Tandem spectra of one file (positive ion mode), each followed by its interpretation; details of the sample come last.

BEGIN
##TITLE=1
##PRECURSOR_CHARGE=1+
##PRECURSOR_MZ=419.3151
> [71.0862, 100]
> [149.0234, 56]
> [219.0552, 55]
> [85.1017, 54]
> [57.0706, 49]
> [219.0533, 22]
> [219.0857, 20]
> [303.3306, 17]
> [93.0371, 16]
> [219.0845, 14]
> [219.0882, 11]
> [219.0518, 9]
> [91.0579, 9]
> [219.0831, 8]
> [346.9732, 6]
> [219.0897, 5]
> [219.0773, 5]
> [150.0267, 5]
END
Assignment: Likely formula C26H42O4 ([M+H]+, ion C26H43O4+). Class: Benzene and substituted derivatives. Observed at 39.3 min.
Assigned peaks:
149.0234 = C8H5O3+
85.1017 = C6H13+
71.0862 = C5H11+
57.0706 = C4H9+
Candidates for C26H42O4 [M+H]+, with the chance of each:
Maxacalcitol, C=C1C(=CC=C2CCCC3(C)C2CCC3C(C)OCCC(C)(C)O)CC(O)CC1O 0.30
Diisononyl phthalate, CC(C)CCCCCCOC(=O)c1ccccc1C(=O)OCCCCCCC(C)C 0.11
Octyl decyl phthalate, CCCCCCCCCCOC(=O)c1ccccc1C(=O)OCCCCCCCC 0.09
Dinonyl phthalate, CCCCCCCCCOC(=O)c1ccccc1C(=O)OCCCCCCCCC 0.04
something else 0.46

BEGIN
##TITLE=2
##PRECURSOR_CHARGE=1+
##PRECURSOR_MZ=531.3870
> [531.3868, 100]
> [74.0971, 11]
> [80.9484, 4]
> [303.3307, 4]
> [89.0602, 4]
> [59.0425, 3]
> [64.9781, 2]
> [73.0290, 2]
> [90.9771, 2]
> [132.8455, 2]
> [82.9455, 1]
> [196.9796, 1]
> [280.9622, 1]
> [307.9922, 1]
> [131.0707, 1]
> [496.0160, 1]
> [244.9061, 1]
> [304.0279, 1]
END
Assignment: The ion is C27H56NaO8+. This ion alone may not settle the call. Observed at 36.0 min.

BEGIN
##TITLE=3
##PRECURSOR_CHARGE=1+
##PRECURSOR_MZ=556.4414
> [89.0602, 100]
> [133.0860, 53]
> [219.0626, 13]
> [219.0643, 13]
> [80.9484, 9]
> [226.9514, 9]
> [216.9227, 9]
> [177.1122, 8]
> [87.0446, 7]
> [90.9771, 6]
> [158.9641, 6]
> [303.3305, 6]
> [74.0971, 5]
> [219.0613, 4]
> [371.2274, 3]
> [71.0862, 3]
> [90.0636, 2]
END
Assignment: [M+NH4]+ of C28H58O9; probably Octaethylene glycol monododecyl ether, CCCCCCCCCCCCOCCOCCOCCOCCOCCOCCOCCOCCO or a near isomer. Class: Organooxygen compounds. This scan alone may not settle the call. Observed at 36.4 min.
Assigned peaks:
177.1122 = C8H17O4+
133.0860 = C6H13O3+
89.0602 = C4H9O2+
87.0446 = C4H7O2+
Candidates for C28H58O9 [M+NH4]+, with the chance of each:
Octaethylene glycol monododecyl ether, CCCCCCCCCCCCOCCOCCOCCOCCOCCOCCOCCOCCO 0.71
something else 0.29

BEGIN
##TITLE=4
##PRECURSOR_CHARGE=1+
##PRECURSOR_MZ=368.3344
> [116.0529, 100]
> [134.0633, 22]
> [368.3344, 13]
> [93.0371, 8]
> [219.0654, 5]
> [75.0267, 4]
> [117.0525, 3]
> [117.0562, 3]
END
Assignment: Candidate ion formulas, none certain: C23H46NS+ 0.09. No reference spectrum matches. Observed at 36.0 min.

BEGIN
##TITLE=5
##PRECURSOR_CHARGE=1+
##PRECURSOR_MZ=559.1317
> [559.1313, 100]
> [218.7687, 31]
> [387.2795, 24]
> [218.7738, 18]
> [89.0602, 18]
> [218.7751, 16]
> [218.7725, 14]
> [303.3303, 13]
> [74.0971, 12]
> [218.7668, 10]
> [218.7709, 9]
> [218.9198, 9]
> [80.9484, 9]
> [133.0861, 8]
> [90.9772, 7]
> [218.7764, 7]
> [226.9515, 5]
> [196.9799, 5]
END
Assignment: Low-mass fragments fit 133.0861 C6H13O3+, 89.0602 C4H9O2+, 74.0971 C4H12N+. Often a marker: 133.0861 (polyethylene glycol unit), 89.0602 (polyethylene glycol unit); isomers are possible. No confident formula. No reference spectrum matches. Observed at 36.0 min.

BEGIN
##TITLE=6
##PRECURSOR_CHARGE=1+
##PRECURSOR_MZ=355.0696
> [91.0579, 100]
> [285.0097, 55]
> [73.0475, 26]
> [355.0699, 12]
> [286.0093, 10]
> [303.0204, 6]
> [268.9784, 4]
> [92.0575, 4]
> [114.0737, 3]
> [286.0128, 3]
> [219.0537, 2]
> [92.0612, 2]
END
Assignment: Reads as siloxane background ion. Observed at 39.8 min.

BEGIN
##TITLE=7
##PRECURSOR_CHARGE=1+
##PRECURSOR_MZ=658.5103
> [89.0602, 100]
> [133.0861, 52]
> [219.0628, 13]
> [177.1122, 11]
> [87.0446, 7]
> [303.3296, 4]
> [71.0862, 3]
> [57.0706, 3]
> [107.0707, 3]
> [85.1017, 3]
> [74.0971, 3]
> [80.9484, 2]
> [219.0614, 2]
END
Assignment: Likely formula C33H68O11 ([M+NH4]+, ion C33H72NO11+). Class: Organooxygen compounds. Observed at 36.2 min.
Assigned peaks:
177.1122 = C8H17O4+
133.0861 = C6H13O3+
89.0602 = C4H9O2+
87.0446 = C4H7O2+
Candidates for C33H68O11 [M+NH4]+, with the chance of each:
C13-Alcohol-10-ethoxylate, CCCCCCCCCCCCCOCCOCCOCCOCCOCCOCCOCCOCCOCCOCCO 0.23
CCCCCCCCCCCC(C)OCCOCCOCCOCCOCCOCCOCCOCCOCCOCCO 0.20
CC(C)CCCCCCCCCCOCCOCCOCCOCCOCCOCCOCCOCCOCCOCCO 0.05
something else 0.52

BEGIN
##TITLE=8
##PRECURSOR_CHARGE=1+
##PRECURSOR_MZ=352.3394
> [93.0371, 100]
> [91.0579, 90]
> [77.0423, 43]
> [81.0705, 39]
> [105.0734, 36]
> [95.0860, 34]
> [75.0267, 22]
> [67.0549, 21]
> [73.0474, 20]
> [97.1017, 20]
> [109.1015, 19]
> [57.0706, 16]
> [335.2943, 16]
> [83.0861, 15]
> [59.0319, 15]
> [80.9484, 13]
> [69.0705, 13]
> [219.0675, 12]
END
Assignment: Low-mass fragments fit 109.1015 C8H13+, 97.1017 C7H13+, 95.0860 C7H11+, 83.0861 C6H11+, 81.0705 C6H9+, 69.0705 C5H9+, 67.0549 C5H7+, 57.0706 C4H9+. No confident formula. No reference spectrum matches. Observed at 36.1 min.

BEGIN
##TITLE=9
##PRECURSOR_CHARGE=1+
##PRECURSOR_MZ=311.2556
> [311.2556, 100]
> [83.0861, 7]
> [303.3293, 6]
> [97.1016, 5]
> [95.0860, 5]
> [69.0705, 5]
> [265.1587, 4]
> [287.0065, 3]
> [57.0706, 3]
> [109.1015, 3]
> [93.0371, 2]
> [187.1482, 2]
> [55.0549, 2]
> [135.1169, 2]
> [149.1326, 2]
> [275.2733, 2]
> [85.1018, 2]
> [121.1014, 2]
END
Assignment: Low-mass fragments fit 109.1015 C8H13+, 97.1016 C7H13+, 95.0860 C7H11+, 85.1018 C6H13+, 83.0861 C6H11+, 69.0705 C5H9+, 57.0706 C4H9+, 55.0549 C4H7+. No confident formula. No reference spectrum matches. Observed at 36.0 min.

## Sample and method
Organism or sample type: Vipera
Acquired on: Q Exactive HF
Preparation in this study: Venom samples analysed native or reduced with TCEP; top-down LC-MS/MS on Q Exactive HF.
Run details: material: venom; treatment: native (not reduced)
Study: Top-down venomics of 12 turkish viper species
